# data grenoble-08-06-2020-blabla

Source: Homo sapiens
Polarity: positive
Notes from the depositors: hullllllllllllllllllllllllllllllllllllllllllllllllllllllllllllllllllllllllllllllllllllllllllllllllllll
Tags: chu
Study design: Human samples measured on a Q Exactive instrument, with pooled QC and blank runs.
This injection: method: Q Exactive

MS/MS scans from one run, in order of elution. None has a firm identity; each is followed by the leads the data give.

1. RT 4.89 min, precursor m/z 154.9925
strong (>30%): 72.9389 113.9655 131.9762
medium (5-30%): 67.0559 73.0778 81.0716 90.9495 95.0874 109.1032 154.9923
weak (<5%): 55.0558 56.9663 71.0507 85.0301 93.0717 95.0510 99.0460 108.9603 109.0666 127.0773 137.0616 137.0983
Reads as inorganic or metal-containing ion.

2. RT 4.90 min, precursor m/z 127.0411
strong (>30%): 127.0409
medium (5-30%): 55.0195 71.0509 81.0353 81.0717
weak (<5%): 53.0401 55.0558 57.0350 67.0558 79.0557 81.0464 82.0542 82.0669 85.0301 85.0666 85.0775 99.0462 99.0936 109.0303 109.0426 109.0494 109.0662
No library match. No formula scored well. Losses from the precursor: H2O to 109.0303, CO to 99.0462, CH2O2 to 81.0353, C2H2O3 to 53.0401.

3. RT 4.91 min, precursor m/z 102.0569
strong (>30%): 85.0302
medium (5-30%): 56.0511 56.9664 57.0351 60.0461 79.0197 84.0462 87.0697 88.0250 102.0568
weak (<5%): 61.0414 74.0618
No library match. No formula scored well. Losses from the precursor: NH3 to 85.0302, C2H2O to 60.0461, CH3NO to 57.0351.

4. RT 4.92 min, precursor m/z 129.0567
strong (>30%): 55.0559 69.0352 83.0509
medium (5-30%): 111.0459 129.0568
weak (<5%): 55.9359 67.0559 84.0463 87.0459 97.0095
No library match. No formula scored well. Losses from the precursor: H2O to 111.0459, CH2O2 to 83.0509, C2H4O2 to 69.0352, C2H2O3 to 55.0559.

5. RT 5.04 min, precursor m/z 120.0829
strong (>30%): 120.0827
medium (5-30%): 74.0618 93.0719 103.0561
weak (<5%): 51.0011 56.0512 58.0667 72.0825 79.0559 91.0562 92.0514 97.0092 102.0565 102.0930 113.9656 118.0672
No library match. No formula scored well. Losses from the precursor: NH3 to 103.0561, HCN to 93.0719.

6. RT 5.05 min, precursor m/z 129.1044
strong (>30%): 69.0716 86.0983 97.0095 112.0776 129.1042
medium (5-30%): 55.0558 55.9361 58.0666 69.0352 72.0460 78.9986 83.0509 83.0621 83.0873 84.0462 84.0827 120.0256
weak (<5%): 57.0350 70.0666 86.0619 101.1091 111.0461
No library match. No formula scored well. Losses from the precursor: NH3 to 112.0776, HNCO to 86.0983, CH3NO to 84.0827, C2H7N to 84.0462.

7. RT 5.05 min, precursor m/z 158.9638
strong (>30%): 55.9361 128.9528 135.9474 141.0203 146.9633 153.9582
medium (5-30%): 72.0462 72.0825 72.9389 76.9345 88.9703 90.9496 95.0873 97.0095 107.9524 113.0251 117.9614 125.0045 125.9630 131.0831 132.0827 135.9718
Reads as inorganic or metal-containing ion.

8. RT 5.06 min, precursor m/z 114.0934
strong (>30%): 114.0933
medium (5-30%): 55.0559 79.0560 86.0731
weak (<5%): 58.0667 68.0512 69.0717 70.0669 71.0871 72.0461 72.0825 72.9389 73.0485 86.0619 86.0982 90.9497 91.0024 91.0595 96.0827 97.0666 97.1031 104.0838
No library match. No formula scored well. Losses from the precursor: H2O to 96.0827, H2O + NH3 to 79.0560, CH3NO to 69.0717, C2H6O to 68.0512.

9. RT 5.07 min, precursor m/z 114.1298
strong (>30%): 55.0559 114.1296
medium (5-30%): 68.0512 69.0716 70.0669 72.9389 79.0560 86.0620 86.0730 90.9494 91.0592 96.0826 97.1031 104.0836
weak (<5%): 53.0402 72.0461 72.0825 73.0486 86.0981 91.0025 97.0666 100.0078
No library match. No formula scored well. Losses from the precursor: NH3 to 97.1031, C2H7N to 69.0716, C3H9N to 55.0559.

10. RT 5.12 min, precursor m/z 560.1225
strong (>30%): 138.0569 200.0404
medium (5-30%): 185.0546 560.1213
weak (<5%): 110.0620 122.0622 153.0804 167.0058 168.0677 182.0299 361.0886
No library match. No formula scored well.

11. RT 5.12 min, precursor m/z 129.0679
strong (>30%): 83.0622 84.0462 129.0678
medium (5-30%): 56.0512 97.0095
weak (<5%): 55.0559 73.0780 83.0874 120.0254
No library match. No formula scored well. Losses from the precursor: CH3NO to 84.0462, CH2O2 to 83.0622.

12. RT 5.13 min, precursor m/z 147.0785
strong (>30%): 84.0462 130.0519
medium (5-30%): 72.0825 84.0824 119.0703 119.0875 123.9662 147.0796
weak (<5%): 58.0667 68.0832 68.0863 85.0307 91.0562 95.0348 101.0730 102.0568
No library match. No formula scored well. Losses from the precursor: NH3 to 130.0519.

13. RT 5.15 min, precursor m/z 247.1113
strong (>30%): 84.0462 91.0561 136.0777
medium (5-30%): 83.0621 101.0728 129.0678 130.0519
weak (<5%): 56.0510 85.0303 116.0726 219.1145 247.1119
Ion formula probably C10H19N2O3S+. This ion alone may not settle the call. Some main peaks are unassigned, so the spectrum may be mixed.

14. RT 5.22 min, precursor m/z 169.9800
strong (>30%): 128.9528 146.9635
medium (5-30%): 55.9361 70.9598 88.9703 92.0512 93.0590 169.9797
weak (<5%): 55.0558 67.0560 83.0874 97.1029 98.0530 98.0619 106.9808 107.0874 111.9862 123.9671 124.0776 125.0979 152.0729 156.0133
Reads as inorganic or metal-containing ion.

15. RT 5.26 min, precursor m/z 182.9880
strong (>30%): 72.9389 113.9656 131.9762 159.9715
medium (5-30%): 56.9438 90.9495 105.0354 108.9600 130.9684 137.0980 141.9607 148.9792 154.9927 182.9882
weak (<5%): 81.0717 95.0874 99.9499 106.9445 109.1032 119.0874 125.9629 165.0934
Reads as inorganic or metal-containing ion.

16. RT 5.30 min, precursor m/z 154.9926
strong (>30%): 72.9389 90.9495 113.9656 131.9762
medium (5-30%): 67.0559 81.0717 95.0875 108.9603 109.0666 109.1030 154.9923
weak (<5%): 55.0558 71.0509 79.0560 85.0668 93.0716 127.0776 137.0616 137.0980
Reads as inorganic or metal-containing ion.

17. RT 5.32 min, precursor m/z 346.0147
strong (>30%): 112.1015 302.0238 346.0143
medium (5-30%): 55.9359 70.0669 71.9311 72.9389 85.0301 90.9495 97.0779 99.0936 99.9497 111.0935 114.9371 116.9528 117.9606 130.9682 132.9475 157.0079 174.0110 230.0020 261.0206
Reads as calcium adduct ion (CaC15H13NO4Cl+).

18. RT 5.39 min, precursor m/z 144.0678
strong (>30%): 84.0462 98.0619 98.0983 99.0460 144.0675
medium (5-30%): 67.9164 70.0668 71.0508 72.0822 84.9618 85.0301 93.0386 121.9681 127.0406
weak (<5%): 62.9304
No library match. No formula scored well. Losses from the precursor: CH3NO to 99.0460, CH2O2 to 98.0619, C2H4O2 to 84.0462, C2H2O3 to 70.0668.

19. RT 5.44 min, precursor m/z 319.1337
strong (>30%): 241.1004 [C11H17N2O2S+ loss of C2H6O3] 255.1163 [C12H19N2O2S+ loss of CH2O2 + H2O] 256.1002 [C12H18NO3S+ loss of CH5NO2] 283.1117 [C13H19N2O3S+ loss of 2 H2O] 301.1226 [C13H21N2O4S+ loss of H2O] 302.1065 [C13H20NO5S+ loss of NH3]
medium (5-30%): 85.0303 210.0942 212.0947 213.1053 [C10H17N2OS+ loss of C3H6O4] 226.0765 227.1209 228.1058 [C11H18NO2S+ loss of C2H5NO3] 240.0925 [C11H16N2O2S+•] 284.0963 [C13H18NO4S+ loss of H2O + NH3]
weak (<5%): 162.0573 198.0796 [C6H16NO4S+ loss of C7H7NO] 200.1102 [C10H18NOS+ loss of C3H5NO4] 214.0895 225.0691 227.0866 238.0898
Ion formula probably C13H23N2O5S+.

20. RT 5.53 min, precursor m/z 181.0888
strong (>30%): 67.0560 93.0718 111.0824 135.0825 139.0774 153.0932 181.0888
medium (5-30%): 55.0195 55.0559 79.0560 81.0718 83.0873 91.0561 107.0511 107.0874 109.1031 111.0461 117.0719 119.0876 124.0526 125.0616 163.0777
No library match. No formula scored well. Losses from the precursor: H2O to 163.0777, CO to 153.0932.

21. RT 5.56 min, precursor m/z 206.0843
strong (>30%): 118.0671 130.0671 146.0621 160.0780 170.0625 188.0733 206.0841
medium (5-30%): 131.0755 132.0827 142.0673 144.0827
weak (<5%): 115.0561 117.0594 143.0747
Ion formula probably C8H16NO3S+. The call may need more than this one scan.

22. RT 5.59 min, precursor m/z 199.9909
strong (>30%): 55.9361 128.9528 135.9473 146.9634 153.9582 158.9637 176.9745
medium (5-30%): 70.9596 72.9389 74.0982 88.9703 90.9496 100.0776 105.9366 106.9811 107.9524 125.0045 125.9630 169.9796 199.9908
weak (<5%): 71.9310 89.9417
Reads as inorganic or metal-containing ion.
